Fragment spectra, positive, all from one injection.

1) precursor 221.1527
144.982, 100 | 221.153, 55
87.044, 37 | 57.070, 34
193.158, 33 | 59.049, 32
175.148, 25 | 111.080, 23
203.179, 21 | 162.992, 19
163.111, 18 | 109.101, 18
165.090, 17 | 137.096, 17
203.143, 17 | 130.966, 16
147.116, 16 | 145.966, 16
Likely formula C14H20O2 ([M+H]+, ion C14H21O2+). Confidence 0.90. RT = 25.2 min.
Fragment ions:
  221.153: C14H21O2+ (precursor)
  203.143: C14H19O+ (H2O lost)
  193.158: C13H21O+ (CO lost)
  175.148: C13H19+ (CH2O2 lost)
  165.090: C10H13O2+ (C4H8 lost)
  163.111: C11H15O+ (C3H6O lost)
  147.116: C11H15+ (C3H6O2 lost)
  137.096: C9H13O+ (C5H8O lost)
  111.080: C7H11O+
  109.101: C8H13+
  87.044: C4H7O2+
  59.049: C3H7O+
  57.070: C4H9+

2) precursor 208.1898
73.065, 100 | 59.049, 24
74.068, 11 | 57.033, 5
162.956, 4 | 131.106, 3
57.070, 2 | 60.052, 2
Likely formula C10H22O3 ([M+NH4]+, ion C10H26NO3+). Confidence 0.88. RT = 25.2 min.
Fragment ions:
  73.065: C4H9O+
  59.049: C3H7O+
  57.033: C3H5O+

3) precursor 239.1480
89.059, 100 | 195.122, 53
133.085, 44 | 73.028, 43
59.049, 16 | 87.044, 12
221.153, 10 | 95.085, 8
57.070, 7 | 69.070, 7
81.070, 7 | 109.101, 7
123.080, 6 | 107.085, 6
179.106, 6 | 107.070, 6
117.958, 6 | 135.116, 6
Tentatively pentaethylene glycol, OCCOCCOCCOCCOCCO or a related isomer (C10H22O6, [M+H]+). Confidence 0.56. RT = 25.4 min.
Possible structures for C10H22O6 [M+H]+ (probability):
  pentaethylene glycol, OCCOCCOCCOCCOCCO: 0.42
  other: 0.58
Fragment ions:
  195.122: C8H19O5+ (C2H4O lost)
  133.085: C6H13O3+
  123.080: C8H11O+
  109.101: C8H13+
  107.085: C8H11+
  107.070: C4H11O3+
  95.085: C7H11+
  89.059: C4H9O2+
  87.044: C4H7O2+
  81.070: C6H9+
  73.028: C3H5O2+
  69.070: C5H9+
  59.049: C3H7O+
  57.070: C4H9+

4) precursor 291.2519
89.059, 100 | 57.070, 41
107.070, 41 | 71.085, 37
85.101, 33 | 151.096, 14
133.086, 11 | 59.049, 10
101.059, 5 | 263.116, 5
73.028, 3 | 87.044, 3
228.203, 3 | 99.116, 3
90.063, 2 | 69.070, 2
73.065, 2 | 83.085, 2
Tentatively 2-[2-(2-decoxyethoxy)ethoxy]ethanol, CCCCCCCCCCOCCOCCOCCO or a related isomer (C16H34O4, [M+H]+). Confidence 0.55. RT = 25.2 min.
Possible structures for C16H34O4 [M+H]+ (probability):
  2-[2-(2-decoxyethoxy)ethoxy]ethanol, CCCCCCCCCCOCCOCCOCCO: 0.55
  2-[2-(2-decan-2-yloxyethoxy)ethoxy]ethanol, CCCCCCCCC(C)OCCOCCOCCO: 0.04
  other: 0.41
Fragment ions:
  151.096: C6H15O4+
  107.070: C4H11O3+
  101.059: C5H9O2+
  85.101: C6H13+
  71.085: C5H11+
  59.049: C3H7O+
  57.070: C4H9+

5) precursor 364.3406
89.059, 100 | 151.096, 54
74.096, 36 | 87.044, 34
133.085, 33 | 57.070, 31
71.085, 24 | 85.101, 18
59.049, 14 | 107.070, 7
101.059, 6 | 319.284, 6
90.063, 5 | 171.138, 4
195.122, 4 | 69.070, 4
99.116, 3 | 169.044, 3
Ion formula probably C20H46NO4+. Confidence 0.83. RT = 25.3 min.
Fragment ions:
  319.284: C18H39O4+ (C2H7N lost)
  151.096: C6H15O4+
  107.070: C4H11O3+
  101.059: C5H9O2+
  87.044: C4H7O2+
  85.101: C6H13+
  71.085: C5H11+
  59.049: C3H7O+
  57.070: C4H9+

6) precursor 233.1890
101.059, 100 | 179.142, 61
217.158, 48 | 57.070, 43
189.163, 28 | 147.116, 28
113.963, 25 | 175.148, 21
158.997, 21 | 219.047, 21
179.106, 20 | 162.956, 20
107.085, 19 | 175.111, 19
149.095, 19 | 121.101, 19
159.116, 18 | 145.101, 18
Ion formula probably C16H25O+. Confidence 0.88. RT = 25.3 min.
Fragment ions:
  217.158: C15H21O+ (CH4 lost)
  189.163: C14H21+ (C2H4O lost)
  179.142: C12H19O+ (C4H6 lost)
  175.148: C13H19+ (C3H6O lost)
  175.111: C12H15O+ (C4H10 lost)
  159.116: C12H15+ (C4H10O lost)
  149.095: C10H13O+ (C6H12 lost)
  147.116: C11H15+ (C5H10O lost)
  145.101: C11H13+ (C5H12O lost)
  121.101: C9H13+
  107.085: C8H11+
  57.070: C4H9+

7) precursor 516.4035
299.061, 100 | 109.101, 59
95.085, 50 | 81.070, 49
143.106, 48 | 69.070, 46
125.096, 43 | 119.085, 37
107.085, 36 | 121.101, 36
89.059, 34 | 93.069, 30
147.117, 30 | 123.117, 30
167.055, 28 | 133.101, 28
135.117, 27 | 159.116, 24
Likely formula C32H50O4 ([M+NH4]+, ion C32H54NO4+). Confidence 0.89. RT = 25.1 min.
Fragment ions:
  159.116: C12H15+
  147.117: C11H15+
  143.106: C8H15O2+
  135.117: C10H15+
  133.101: C10H13+
  125.096: C8H13O+
  123.117: C9H15+
  121.101: C9H13+
  119.085: C9H11+
  109.101: C8H13+
  107.085: C8H11+
  95.085: C7H11+
  93.069: C7H9+
  81.070: C6H9+
  69.070: C5H9+

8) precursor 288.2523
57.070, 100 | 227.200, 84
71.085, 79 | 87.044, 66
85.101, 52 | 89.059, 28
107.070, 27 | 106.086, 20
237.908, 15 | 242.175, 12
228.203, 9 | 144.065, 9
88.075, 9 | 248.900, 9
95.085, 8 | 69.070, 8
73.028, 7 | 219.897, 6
Likely formula C16H33NO3 ([M+H]+, ion C16H34NO3+). Confidence 0.72. RT = 25.3 min.
Fragment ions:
  227.200: C14H27O2+ (C2H7NO lost)
  107.070: C4H11O3+
  106.086: C4H12NO2+
  95.085: C7H11+
  88.075: C4H10NO+
  87.044: C4H7O2+
  85.101: C6H13+
  73.028: C3H5O2+
  71.085: C5H11+
  69.070: C5H9+
  57.070: C4H9+

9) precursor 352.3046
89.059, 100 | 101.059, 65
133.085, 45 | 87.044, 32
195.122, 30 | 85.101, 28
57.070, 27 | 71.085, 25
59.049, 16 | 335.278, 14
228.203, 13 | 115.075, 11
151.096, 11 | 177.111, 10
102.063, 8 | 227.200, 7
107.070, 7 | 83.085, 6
Tentatively 2-[2-[2-(2-decoxyethoxy)ethoxy]ethoxy]ethanol, CCCCCCCCCCOCCOCCOCCOCCO or a related isomer (C18H38O5, [M+NH4]+). Confidence 0.51. RT = 25.2 min.
Fragment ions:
  335.278: C18H39O5+ (NH3 lost)
  195.122: C8H19O5+
  151.096: C6H15O4+
  115.075: C6H11O2+
  107.070: C4H11O3+
  101.059: C5H9O2+
  87.044: C4H7O2+
  85.101: C6H13+
  83.085: C6H11+
  71.085: C5H11+
  59.049: C3H7O+
  57.070: C4H9+

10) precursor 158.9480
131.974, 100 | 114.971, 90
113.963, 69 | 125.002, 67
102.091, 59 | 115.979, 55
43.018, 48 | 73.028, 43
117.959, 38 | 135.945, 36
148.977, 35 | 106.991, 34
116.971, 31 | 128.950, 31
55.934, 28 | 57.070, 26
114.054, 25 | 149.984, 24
Probably not a sample metabolite as such: iron adduct ion, FeC2H3N2O3+. Confidence 0.97. RT = 25.2 min

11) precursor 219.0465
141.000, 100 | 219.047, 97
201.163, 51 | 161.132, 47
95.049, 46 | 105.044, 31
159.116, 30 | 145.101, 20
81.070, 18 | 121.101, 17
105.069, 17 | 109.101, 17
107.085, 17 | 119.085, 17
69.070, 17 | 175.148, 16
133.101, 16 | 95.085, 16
Diphenylsulfone, O=S(=O)(c1ccccc1)c1ccccc1; C12H10O2S, [M+H]+. No standard was run. RT = 25.3 min

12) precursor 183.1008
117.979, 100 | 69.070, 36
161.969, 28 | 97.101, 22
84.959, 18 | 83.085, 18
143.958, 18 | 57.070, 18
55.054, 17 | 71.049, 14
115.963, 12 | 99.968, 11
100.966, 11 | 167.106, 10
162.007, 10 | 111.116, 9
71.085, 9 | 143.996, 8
Likely formula C10H14O3 ([M+H]+, ion C10H15O3+). Some main peaks are unassigned, so the spectrum may be mixed. RT = 25.1 min

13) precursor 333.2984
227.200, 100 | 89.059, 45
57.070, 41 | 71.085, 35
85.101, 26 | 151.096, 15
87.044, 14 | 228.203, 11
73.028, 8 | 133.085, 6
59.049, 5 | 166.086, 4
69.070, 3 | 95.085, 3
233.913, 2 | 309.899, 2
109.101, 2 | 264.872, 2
The ion is C19H41O4+. Likely class: Organooxygen compounds. Confidence 0.98. RT = 25.1 min.
Fragment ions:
  151.096: C6H15O4+
  87.044: C4H7O2+
  85.101: C6H13+
  73.028: C3H5O2+
  71.085: C5H11+
  59.049: C3H7O+
  57.070: C4H9+

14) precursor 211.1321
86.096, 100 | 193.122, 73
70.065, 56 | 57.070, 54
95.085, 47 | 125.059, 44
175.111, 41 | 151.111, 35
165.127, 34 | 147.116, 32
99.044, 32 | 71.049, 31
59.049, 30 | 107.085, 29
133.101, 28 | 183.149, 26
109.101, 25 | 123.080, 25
Precursor loses H2O to 193.122, 2 H2O to 175.111, CH2O2 to 165.127, C2H4O2 to 151.111. Fragments with one fitting formula: 165.127 C11H17O+, 151.111 C10H15O+, 147.116 C11H15+, 133.101 C10H13+, 125.059 C7H9O2+, 123.080 C8H11O+, 109.101 C8H13+, 107.085 C8H11+, 99.044 C5H7O2+, 95.085 C7H11+, 86.096 C5H12N+, 71.049 C4H7O+, 59.049 C3H7O+, 57.070 C4H9+. Often a marker: 86.096 (leucine or isoleucine immonium); isomers are possible. RT = 25.2 min

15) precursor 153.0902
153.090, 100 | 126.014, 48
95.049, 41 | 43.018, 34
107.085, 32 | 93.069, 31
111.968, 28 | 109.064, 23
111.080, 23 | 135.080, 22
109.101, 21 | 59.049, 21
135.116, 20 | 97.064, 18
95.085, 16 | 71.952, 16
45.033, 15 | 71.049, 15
Likely formula C9H12O2 ([M+H]+, ion C9H13O2+). Confidence 0.94. RT = 25.1 min.
Fragment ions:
  153.090: C9H13O2+ (precursor)
  135.080: C9H11O+ (H2O lost)
  111.080: C7H11O+ (C2H2O lost)
  109.101: C8H13+ (CO2 lost)
  109.064: C7H9O+ (C2H4O lost)
  107.085: C8H11+ (CH2O2 lost)
  97.064: C6H9O+ (C3H4O lost)
  95.085: C7H11+ (C2H2O2 lost)
  95.049: C6H7O+ (C3H6O lost)
  93.069: C7H9+ (C2H4O2 lost)
  71.049: C4H7O+ (C5H6O lost)
  59.049: C3H7O+ (C6H6O lost)
  45.033: C2H5O+
  43.018: C2H3O+

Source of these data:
Species: Archangium primigenium
Instrument: Orbitrap Fusion
Sample: method: Orbitrap Fusion
Dataset: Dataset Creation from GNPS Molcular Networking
